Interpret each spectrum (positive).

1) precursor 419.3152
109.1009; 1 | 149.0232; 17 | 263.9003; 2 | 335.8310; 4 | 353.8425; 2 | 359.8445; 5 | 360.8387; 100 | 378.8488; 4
Ion C26H43O4+, likely [M+H]+ of C26H42O4; structure open. Some main peaks are unassigned, so the spectrum may be mixed. tR 5038 s.

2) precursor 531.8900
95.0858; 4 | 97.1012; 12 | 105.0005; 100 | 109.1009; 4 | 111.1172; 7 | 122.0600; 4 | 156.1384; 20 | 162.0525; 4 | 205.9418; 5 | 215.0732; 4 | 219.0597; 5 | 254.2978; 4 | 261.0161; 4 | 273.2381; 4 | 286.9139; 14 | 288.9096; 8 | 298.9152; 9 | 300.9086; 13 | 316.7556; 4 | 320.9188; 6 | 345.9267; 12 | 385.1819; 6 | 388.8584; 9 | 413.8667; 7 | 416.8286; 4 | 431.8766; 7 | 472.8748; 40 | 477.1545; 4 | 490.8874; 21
Low-mass fragments fit 111.1172 C8H15+, 97.1012 C7H13+. tR 5060 s.

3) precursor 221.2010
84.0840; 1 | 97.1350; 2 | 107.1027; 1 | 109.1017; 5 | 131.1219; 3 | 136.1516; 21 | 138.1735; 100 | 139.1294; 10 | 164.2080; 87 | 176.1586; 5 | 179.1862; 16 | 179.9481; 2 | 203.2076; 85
Ion formula probably C14H25N2+. This ion alone may not settle the call. Some main peaks are unassigned, so the spectrum may be mixed. tR 5049 s.

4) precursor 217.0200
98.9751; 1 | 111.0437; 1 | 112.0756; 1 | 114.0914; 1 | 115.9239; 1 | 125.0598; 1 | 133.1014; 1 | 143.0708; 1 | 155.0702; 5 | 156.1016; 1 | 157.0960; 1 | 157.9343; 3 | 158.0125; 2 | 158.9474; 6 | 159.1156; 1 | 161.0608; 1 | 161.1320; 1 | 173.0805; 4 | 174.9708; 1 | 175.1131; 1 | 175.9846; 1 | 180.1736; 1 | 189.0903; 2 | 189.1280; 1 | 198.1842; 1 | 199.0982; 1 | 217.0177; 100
No annotation. tR 5094 s.

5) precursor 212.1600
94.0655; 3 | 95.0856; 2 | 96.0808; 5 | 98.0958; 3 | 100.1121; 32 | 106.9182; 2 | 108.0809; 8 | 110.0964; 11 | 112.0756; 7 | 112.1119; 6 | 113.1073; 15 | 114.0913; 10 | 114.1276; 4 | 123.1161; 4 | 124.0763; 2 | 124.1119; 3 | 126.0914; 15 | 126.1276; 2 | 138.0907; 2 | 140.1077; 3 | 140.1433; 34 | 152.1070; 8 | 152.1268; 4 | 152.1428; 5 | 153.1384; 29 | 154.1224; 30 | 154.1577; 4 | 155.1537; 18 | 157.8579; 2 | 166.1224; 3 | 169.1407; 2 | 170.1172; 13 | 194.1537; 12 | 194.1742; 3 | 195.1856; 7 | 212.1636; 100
Low-mass fragments fit 114.1276 C7H16N+. tR 5044 s.

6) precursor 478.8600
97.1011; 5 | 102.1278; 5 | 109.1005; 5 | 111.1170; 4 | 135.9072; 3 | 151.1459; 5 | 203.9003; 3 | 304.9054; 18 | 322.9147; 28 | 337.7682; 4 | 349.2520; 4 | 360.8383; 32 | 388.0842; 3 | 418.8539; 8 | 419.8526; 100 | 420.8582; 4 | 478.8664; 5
Reads as inorganic or metal-containing ion. Estimated probability 0.80. tR 5057 s.

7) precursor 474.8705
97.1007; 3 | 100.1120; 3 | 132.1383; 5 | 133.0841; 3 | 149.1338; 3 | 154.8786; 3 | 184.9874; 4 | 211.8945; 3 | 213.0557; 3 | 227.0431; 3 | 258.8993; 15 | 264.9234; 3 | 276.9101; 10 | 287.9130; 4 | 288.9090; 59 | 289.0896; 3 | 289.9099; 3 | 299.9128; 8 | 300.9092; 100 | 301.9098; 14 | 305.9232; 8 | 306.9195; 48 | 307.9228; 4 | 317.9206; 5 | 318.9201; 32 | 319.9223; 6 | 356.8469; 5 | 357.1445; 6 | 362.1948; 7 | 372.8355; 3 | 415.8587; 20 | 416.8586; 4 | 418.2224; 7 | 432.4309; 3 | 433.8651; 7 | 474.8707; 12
Reads as inorganic or metal-containing ion. Estimated probability 0.80. tR 5061 s.

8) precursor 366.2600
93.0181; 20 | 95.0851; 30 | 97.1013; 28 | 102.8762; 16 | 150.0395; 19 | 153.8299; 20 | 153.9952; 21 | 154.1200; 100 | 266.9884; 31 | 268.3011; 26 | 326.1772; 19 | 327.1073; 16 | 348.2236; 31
Low-mass fragments fit 97.1013 C7H13+, 95.0851 C7H11+. tR 5088 s.

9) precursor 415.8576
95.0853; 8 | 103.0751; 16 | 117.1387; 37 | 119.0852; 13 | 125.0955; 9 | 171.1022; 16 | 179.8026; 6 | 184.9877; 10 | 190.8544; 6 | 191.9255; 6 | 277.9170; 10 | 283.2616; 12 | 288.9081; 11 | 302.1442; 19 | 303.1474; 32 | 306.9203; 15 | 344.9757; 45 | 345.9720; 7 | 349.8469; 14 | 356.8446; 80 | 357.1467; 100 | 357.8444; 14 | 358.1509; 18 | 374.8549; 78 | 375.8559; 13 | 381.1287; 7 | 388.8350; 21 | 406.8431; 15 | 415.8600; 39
Reads as inorganic or metal-containing ion. Estimated probability 0.80. tR 5023 s.

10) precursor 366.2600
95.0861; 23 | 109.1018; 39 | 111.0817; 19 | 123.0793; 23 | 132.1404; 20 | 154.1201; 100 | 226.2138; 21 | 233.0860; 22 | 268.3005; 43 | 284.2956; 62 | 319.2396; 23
Low-mass fragments fit 109.1018 C8H13+, 95.0861 C7H11+. tR 5027 s.

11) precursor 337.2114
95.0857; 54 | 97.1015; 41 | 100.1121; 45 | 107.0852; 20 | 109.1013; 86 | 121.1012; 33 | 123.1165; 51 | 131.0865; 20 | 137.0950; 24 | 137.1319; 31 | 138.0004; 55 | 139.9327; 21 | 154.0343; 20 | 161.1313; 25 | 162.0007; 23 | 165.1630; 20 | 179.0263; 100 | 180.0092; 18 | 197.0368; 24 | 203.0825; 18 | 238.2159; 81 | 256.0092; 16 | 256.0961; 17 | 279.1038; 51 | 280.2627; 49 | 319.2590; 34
Low-mass fragments fit 165.1630 C12H21+, 137.1319 C10H17+, 131.0865 C10H11+, 123.1165 C9H15+, 121.1012 C9H13+, 109.1013 C8H13+, 107.0852 C8H11+, 100.1121 C6H14N+, 97.1015 C7H13+, 95.0857 C7H11+. tR 5076 s.

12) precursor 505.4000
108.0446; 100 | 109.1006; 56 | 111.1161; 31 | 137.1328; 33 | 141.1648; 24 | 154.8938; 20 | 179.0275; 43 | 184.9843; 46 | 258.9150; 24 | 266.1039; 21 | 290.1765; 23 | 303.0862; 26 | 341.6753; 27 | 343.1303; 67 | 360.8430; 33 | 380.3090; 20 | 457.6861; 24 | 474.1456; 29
Low-mass fragments fit 141.1648 C10H21+, 137.1328 C10H17+, 111.1161 C8H15+, 109.1006 C8H13+. tR 5045 s.

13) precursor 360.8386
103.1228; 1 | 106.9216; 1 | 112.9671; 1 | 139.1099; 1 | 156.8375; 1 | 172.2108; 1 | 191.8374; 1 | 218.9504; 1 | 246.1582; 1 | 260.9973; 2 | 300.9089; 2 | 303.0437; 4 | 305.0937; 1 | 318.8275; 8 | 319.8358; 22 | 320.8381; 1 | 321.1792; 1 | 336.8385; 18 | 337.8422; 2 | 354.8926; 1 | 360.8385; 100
Reads as inorganic or metal-containing ion. Estimated probability 0.80. tR 5059 s.

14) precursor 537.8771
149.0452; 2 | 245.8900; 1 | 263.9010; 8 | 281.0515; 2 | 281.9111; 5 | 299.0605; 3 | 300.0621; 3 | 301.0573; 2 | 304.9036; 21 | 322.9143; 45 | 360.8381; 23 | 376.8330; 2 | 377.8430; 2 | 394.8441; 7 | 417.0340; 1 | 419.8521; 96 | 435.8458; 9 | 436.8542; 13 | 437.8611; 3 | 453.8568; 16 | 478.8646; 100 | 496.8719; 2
Reads as inorganic or metal-containing ion. Estimated probability 0.80. tR 5063 s.

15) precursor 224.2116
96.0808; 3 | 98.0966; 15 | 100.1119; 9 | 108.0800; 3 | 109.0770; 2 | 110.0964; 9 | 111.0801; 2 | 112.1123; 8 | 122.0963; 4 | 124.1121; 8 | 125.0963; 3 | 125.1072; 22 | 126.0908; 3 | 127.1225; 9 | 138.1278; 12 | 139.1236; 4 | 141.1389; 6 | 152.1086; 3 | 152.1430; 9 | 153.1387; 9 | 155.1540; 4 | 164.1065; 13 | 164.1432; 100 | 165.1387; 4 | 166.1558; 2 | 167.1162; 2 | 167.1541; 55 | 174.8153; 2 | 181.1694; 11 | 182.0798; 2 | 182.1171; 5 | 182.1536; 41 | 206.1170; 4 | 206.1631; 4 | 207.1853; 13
Ion C13H26N3+, likely [M+H]+ of C13H25N3; structure open. Estimated probability 0.87. tR 5052 s.
Peak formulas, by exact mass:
- 98.0966 C6H12N+ loss of C7H14N2
- 100.1119 C6H14N+ loss of C7H12N2
- 110.0964 C7H12N+ loss of C6H14N2
- 112.1123 C7H14N+ loss of C6H12N2
- 124.1121 C8H14N+ loss of C5H12N2
- 125.1072 C7H13N2+ loss of C6H13N
- 127.1225 C7H15N2+ loss of C6H11N
- 138.1278 C9H16N+ loss of C4H10N2
- 139.1236 C8H15N2+ loss of C5H11N
- 141.1389 C8H17N2+ loss of C5H9N
- 152.1430 C10H18N+ loss of C3H8N2
- 153.1387 C9H17N2+ loss of C4H9N
- 155.1540 C9H19N2+ loss of C4H7N
- 164.1432 C11H18N+ loss of C2H8N2
- 167.1541 C10H19N2+ loss of C3H7N
- 181.1694 C11H21N2+ loss of C2H5N
- 207.1853 C13H23N2+ loss of NH3
Structure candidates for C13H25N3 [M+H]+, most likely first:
- CC(C)C1N2CC3(C)CN1CC(C)(C2)C3N: 0.11
- something else: 0.89

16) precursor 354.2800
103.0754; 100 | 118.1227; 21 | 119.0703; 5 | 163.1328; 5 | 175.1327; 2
Low-mass fragments fit 119.0703 C5H11O3+, 118.1227 C6H16NO+. tR 5065 s.

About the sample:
Source: Homo sapiens
Acquired on: LTQ Orbitrap Velos
Preparation in this study: MPLEx chloroform/methanol extraction of cell monolayers; lipid (organic) phase analysed by LC-MS/MS on an LTQ Orbitrap Velos, positive mode, HSS T3 column.
Material: primary human airway epithelial cells
Time: 36 h
Treatment: icMERS-CoV infection
Method: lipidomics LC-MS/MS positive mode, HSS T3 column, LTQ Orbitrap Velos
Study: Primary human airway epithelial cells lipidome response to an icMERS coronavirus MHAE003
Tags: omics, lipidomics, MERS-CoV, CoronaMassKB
